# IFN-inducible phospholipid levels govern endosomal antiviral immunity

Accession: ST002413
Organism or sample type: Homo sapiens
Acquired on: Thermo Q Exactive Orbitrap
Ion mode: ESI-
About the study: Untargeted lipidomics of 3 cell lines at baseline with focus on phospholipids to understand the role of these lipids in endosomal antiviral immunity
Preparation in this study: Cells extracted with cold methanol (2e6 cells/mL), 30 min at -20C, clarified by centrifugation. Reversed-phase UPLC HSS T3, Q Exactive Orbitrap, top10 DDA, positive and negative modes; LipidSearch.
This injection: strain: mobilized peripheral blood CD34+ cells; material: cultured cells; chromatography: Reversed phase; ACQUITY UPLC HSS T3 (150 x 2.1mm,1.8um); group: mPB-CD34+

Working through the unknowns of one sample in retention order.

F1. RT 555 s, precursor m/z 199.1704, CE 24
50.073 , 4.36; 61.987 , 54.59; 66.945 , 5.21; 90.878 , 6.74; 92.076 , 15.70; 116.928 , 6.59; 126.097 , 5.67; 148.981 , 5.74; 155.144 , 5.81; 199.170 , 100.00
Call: The ion is C12H23O2-.

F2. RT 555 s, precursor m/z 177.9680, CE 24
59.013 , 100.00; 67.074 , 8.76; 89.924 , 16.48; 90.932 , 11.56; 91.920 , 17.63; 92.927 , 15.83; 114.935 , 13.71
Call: Likely inorganic or metal-containing ion. Confidence 0.80.

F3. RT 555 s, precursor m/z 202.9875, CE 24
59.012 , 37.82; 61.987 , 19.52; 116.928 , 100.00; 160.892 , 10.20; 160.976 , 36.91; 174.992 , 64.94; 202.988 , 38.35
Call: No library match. Formula: undetermined. Losses from the precursor: CO to 174.992, C2H2O to 160.976.
